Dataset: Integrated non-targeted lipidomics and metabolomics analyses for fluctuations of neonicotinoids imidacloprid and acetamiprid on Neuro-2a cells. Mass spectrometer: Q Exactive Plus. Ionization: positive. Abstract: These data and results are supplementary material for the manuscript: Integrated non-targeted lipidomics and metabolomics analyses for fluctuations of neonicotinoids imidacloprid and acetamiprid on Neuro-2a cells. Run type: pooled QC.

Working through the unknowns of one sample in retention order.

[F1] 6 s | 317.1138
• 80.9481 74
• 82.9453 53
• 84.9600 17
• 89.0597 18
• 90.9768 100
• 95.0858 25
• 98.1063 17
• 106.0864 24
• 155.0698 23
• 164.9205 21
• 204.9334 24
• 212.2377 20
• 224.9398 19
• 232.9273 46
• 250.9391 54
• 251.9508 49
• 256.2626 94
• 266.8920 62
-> Low-mass fragments fit 155.0698 C8H11O3+, 106.0864 C4H12NO2+, 95.0858 C7H11+, 89.0597 C4H9O2+.

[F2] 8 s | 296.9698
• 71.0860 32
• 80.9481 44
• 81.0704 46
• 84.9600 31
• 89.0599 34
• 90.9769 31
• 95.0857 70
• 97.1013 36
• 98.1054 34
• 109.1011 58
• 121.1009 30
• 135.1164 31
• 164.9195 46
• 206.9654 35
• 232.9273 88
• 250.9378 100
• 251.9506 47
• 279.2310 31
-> Low-mass fragments fit 95.0857 C7H11+, 89.0599 C4H9O2+, 81.0704 C6H9+, 71.0860 C5H11+.

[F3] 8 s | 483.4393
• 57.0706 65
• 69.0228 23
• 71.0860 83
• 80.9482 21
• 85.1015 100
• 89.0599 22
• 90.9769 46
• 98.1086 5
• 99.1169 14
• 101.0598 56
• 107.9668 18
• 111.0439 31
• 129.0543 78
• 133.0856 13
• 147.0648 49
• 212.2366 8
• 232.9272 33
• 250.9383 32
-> Likely formula C30H58O4 ([M+H]+, ion C30H59O4+). Likely class: Fatty Acyls.
Fragment ions: 147.0648 = C6H11O4+ | 129.0543 = C6H9O3+ | 111.0439 = C6H7O2+ | 101.0598 = C5H9O2+ | 99.1169 = C7H15+ | 85.1015 = C6H13+ | 71.0860 = C5H11+ | 57.0706 = C4H9+
Possible structures for C30H58O4 [M+H]+ (probability): bis(10-methylundecyl) hexanedioate, CC(C)CCCCCCCCCOC(=O)CCCCC(=O)OCCCCCCCCCC(C)C, p=8% | didodecyl hexanedioate, CCCCCCCCCCCCOC(=O)CCCCC(=O)OCCCCCCCCCCCC, p=4% | other, p=88%
